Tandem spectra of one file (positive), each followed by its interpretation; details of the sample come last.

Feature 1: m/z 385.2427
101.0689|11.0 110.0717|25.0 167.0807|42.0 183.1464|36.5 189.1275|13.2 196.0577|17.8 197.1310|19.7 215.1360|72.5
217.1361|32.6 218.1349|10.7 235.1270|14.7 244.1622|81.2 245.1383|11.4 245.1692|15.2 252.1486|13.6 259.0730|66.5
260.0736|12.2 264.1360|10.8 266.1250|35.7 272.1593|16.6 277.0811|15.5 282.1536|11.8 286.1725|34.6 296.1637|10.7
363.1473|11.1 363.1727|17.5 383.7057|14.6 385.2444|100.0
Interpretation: C18H33N4O5+; most likely C18H32N4O5 as [M+H]+. No structure assigned. Class: Polypeptides. This scan alone may not settle the call. Elutes at 131 s.
Chance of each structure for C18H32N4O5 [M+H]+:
CCC(C)C(N)C(=O)NCC(=O)N1CCCC1C(=O)NC(C(=O)O)C(C)C (in silico) (6%)
CC(C)CC(N)C(=O)NCC(=O)N1CCCC1C(=O)NC(C(=O)O)C(C)C (in silico) (6%)
something else (88%)
Peak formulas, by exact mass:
101.0689 C4H9N2O+
110.0717 C5H8N3+
167.0807 C8H11N2O2+
183.1464 C10H19N2O+
189.1275 C13H17O+
197.1310 C15H17+
215.1360 C10H19N2O3+
235.1270 C9H19N2O5+
244.1622 C11H22N3O3+
245.1383 C12H21O5+
252.1486 C16H18N3+
272.1593 C12H22N3O4+
286.1725 C13H24N3O4+ (loss of C5H9NO)
385.2444 precursor

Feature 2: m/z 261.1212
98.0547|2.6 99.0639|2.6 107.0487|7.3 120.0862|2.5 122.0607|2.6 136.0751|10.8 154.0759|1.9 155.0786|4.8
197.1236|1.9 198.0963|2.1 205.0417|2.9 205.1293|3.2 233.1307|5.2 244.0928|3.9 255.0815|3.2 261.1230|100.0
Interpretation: [M+H]+ of C14H16N2O3; a weak lead is cyclo(tyrosyl-prolyl), O=C1NC(Cc2ccc(O)cc2)C(=O)N2CCCC12 or something close to it. Elutes at 116 s.

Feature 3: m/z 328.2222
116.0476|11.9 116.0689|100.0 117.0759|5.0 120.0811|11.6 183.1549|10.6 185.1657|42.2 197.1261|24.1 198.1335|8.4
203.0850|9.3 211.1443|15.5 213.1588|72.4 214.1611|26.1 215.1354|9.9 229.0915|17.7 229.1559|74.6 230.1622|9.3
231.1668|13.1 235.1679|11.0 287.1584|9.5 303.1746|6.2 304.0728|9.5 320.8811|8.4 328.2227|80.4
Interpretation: C16H30N3O4+; most likely C16H29N3O4 as [M+H]+. No structure assigned. Elutes at 132 s.
Chance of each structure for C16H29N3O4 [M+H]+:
Val-Ile-Pro, CCC(C)C(NC(=O)C(N)C(C)C)C(=O)N1CCCC1C(=O)O (17%)
Val-Leu-Pro, CC(C)CC(NC(=O)C(N)C(C)C)C(=O)N1CCCC1C(=O)O (17%)
Ile-Val-Pro, CCC(C)C(N)C(=O)NC(C(=O)N1CCCC1C(=O)O)C(C)C (16%)
Leu-Val-Pro, CC(C)CC(N)C(=O)NC(C(=O)N1CCCC1C(=O)O)C(C)C (14%)
something else (36%)
Peak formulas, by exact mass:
116.0476 C8H6N+
116.0689 C5H10NO2+
120.0811 C8H10N+
185.1657 C10H21N2O+
197.1261 C10H17N2O2+
211.1443 C11H19N2O2+
213.1588 C11H21N2O2+
231.1668 C11H23N2O3+ (loss of C5H7NO)
235.1679 C15H23O2+ (loss of CH7N3O2)
328.2227 precursor

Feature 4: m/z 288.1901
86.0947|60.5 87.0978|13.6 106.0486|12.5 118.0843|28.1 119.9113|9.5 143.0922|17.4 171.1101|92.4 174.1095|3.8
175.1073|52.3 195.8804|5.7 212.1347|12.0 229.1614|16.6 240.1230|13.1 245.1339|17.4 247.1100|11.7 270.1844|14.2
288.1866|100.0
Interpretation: By mass alone: 118.0843 C5H12NO2+, 106.0486 C3H8NO3+, 86.0947 C5H12N+. Possible markers: 86.0947 (leucine or isoleucine immonium). No formula scored well. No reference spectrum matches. Elutes at 131 s.

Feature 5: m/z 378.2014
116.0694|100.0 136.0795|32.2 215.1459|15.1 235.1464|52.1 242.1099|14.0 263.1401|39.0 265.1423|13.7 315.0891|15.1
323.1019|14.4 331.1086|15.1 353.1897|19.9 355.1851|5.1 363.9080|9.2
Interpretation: Likely Tyr-Val-Pro, CC(C)C(NC(=O)C(N)Cc1ccc(O)cc1)C(=O)N1CCCC1C(=O)O or a close isomer (C19H27N3O5, [M+H]+). Class: Carboxylic acids and derivatives. Elutes at 122 s.
Chance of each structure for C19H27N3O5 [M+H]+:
Tyr-Val-Pro, CC(C)C(NC(=O)C(N)Cc1ccc(O)cc1)C(=O)N1CCCC1C(=O)O (73%)
something else (27%)
Peak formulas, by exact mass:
116.0694 C5H10NO2+
235.1464 C18H19+
242.1099 C10H16N3O4+
263.1401 C14H19N2O3+
265.1423 C15H21O4+

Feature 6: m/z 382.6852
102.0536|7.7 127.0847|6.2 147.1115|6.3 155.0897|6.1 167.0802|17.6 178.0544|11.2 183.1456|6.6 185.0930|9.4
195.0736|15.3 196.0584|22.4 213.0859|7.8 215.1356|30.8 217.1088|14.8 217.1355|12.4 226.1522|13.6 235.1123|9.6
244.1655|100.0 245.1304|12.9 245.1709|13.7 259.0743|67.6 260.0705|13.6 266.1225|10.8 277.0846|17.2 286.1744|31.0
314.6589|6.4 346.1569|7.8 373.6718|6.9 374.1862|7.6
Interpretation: By mass alone: 102.0536 C4H8NO2+. No formula scored well. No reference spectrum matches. Elutes at 132 s.

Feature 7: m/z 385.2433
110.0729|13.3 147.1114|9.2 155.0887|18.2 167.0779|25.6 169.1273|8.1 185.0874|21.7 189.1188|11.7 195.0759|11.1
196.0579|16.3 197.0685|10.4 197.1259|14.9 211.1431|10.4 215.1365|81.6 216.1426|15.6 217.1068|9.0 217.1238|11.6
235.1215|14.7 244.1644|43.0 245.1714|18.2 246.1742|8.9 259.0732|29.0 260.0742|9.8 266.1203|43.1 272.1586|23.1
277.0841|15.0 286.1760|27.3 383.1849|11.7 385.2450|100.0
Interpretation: C18H33N4O5+; most likely C18H32N4O5 as [M+H]+. No structure assigned. Class: Polypeptides. This scan alone may not settle the call. Elutes at 132 s.
Chance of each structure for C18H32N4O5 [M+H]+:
CCC(C)C(N)C(=O)NCC(=O)N1CCCC1C(=O)NC(C(=O)O)C(C)C (in silico) (6%)
CC(C)CC(N)C(=O)NCC(=O)N1CCCC1C(=O)NC(C(=O)O)C(C)C (in silico) (6%)
something else (88%)
Peak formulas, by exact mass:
147.1114 C6H15N2O2+
195.0759 C9H11N2O3+
197.0685 C12H9N2O+
211.1431 C11H19N2O2+
215.1365 C10H19N2O3+
217.1068 C10H17O5+
244.1644 C11H22N3O3+
245.1714 C13H25O4+
272.1586 C12H22N3O4+
286.1760 C13H24N3O4+ (loss of C5H9NO)
385.2450 precursor

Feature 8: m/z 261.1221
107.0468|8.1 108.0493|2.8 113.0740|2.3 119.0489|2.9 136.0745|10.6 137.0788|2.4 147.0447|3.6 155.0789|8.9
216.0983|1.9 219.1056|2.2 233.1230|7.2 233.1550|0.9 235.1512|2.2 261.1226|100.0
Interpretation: Composition C14H17N2O3+; not identified further. This scan alone may not settle the call. Elutes at 118 s.

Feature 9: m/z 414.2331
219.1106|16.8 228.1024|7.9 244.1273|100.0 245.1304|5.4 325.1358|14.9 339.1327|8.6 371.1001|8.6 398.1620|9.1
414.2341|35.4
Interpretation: C18H32N5O6+; most likely C18H31N5O6 as [M+H]+. No structure assigned. Class: Polypeptides. This scan alone may not settle the call. Elutes at 113 s.
Chance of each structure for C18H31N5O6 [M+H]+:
CCC(C)C(NC(=O)CN)C(=O)N1CCCC1C(=O)NC(CCC(N)=O)C(=O)O (in silico) (14%)
CC(C)CC(NC(=O)CN)C(=O)N1CCCC1C(=O)NC(CCC(N)=O)C(=O)O (in silico) (5%)
something else (81%)
Peak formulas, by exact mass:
244.1273 C10H18N3O4+
325.1358 C15H21N2O6+ (loss of C3H11N3)
414.2341 precursor

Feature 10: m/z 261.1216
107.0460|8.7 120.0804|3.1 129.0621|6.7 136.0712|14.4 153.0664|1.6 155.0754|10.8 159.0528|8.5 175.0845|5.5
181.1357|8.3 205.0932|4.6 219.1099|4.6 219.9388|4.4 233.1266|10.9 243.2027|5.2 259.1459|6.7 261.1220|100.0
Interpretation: Ion formula probably C14H17N2O3+. Elutes at 109 s.

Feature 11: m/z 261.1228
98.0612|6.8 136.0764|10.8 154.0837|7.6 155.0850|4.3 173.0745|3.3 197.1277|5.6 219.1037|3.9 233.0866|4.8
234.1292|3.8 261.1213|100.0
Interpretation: [M+H]+ of C14H16N2O3; a weak lead is cyclo(tyrosyl-prolyl), O=C1NC(Cc2ccc(O)cc2)C(=O)N2CCCC12 or something close to it. Elutes at 112 s.

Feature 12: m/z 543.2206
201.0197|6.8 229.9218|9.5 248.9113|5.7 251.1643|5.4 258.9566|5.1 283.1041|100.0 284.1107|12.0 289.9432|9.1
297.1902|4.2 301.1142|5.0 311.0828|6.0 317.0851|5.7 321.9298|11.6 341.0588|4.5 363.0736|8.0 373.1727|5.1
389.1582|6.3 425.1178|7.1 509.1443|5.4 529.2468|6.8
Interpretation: Composition C28H32N4NaO6+; not identified further. This scan alone may not settle the call. Elutes at 122 s.
Peak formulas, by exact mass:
251.1643 C15H23O3+
363.0736 C18H11N4O5+
425.1178 C22H18N4NaO4+

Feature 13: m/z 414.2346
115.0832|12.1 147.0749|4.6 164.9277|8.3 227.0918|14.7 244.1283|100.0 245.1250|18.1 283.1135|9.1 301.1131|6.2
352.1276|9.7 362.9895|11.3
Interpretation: C18H32N5O6+; most likely C18H31N5O6 as [M+H]+. No structure assigned. Class: Polypeptides. This scan alone may not settle the call. Elutes at 113 s.
Chance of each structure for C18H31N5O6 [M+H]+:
CCC(C)C(NC(=O)CN)C(=O)N1CCCC1C(=O)NC(CCC(N)=O)C(=O)O (in silico) (14%)
CC(C)CC(NC(=O)CN)C(=O)N1CCCC1C(=O)NC(CCC(N)=O)C(=O)O (in silico) (5%)
something else (81%)
Peak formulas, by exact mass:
147.0749 C5H11N2O3+
244.1283 C10H18N3O4+
245.1250 C9H17N4O4+
283.1135 C14H19O6+
301.1131 C11H17N4O6+

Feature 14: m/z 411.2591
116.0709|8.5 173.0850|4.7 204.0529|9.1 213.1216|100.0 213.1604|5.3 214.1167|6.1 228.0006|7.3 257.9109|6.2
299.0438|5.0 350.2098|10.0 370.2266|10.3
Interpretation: Likely CC(C)C(N)C(=O)NC(C(=O)N1CCCC1C(=O)N1CCCC1C(=O)O)C(C)C or a close isomer (C20H34N4O5, [M+H]+). Class: Polypeptides. This scan alone may not settle the call. Elutes at 128 s.
Chance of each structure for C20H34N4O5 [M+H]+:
CC(C)C(N)C(=O)NC(C(=O)N1CCCC1C(=O)N1CCCC1C(=O)O)C(C)C (73%)
something else (27%)
Peak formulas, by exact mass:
116.0709 C5H10NO2+
213.1216 C10H17N2O3+
213.1604 C11H21N2O2+
214.1167 C9H16N3O3+
350.2098 C18H28N3O4+ (loss of C2H7NO)

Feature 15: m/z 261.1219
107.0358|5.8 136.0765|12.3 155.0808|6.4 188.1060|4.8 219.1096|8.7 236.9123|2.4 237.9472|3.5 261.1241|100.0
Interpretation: C14H17N2O3+; most likely C14H16N2O3 as [M+H]+. No structure assigned. Elutes at 113 s.
Chance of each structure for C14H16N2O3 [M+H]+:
cyclo(tyrosyl-prolyl), O=C1NC(Cc2ccc(O)cc2)C(=O)N2CCCC12 (37%)
something else (63%)
Peak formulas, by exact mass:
136.0765 C8H10NO+
155.0808 C7H11N2O2+
188.1060 C12H14NO+ (loss of C2H3NO2)
219.1096 C12H15N2O2+ (loss of C2H2O)
261.1241 precursor

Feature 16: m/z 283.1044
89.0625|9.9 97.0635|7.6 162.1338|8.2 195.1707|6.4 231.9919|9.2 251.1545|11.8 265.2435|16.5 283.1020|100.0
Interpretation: Composition C14H16N2NaO3+; not identified further. Another ion of the same compound would help confirm this. Elutes at 119 s.

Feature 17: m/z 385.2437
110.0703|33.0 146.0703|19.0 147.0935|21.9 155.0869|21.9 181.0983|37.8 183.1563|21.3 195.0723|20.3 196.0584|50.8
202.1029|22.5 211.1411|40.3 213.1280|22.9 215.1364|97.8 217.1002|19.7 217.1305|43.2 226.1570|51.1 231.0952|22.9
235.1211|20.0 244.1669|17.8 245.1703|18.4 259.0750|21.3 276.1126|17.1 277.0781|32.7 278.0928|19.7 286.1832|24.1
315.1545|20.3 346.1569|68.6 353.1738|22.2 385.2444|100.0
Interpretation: C18H33N4O5+; most likely C18H32N4O5 as [M+H]+. No structure assigned. Class: Polypeptides. This scan alone may not settle the call. Elutes at 129 s.
Chance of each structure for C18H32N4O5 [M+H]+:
CCC(C)C(N)C(=O)NCC(=O)N1CCCC1C(=O)NC(C(=O)O)C(C)C (in silico) (6%)
CC(C)CC(N)C(=O)NCC(=O)N1CCCC1C(=O)NC(C(=O)O)C(C)C (in silico) (6%)
something else (88%)
Peak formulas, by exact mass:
110.0703 C5H8N3+
146.0703 C8H8N3+
181.0983 C9H13N2O2+
195.0723 C4H11N4O5+
213.1280 C15H17O+
215.1364 C10H19N2O3+
226.1570 C16H20N+
231.0952 C9H15N2O5+
385.2444 precursor

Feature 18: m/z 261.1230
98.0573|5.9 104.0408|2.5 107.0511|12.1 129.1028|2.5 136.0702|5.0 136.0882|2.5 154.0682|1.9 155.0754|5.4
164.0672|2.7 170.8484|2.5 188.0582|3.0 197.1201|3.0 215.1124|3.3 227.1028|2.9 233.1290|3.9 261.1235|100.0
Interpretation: Composition C14H17N2O3+; not identified further. Elutes at 115 s.

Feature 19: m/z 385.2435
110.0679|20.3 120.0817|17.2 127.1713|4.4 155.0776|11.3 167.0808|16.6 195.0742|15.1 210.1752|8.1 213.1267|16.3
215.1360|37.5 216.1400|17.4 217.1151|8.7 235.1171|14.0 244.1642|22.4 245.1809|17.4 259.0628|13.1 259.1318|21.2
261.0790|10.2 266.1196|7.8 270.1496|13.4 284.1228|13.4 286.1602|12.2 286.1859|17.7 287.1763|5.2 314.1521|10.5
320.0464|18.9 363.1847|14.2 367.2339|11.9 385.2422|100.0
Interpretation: C18H33N4O5+; most likely C18H32N4O5 as [M+H]+. No structure assigned. Class: Polypeptides. This scan alone may not settle the call. Elutes at 128 s.
Chance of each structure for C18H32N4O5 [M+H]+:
CCC(C)C(N)C(=O)NCC(=O)N1CCCC1C(=O)NC(C(=O)O)C(C)C (in silico) (6%)
CC(C)CC(N)C(=O)NCC(=O)N1CCCC1C(=O)NC(C(=O)O)C(C)C (in silico) (6%)
something else (88%)
Peak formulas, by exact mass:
120.0817 C8H10N+
167.0808 C8H11N2O2+
195.0742 C9H11N2O3+
213.1267 C15H17O+
215.1360 C10H19N2O3+
217.1151 C9H17N2O4+
244.1642 C11H22N3O3+
259.1318 C16H19O3+
270.1496 C17H20NO2+
284.1228 C12H18N3O5+
287.1763 C17H23N2O2+ (loss of CH10N2O3)
367.2339 C18H31N4O4+ (loss of H2O)
385.2422 precursor

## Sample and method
Organism or sample type: Staphylococcus aureus
MS platform: maXis
Extract: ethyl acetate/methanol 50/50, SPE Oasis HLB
Material: bacterial isolate extract
Clinical group: atopic dermatitis
Dataset: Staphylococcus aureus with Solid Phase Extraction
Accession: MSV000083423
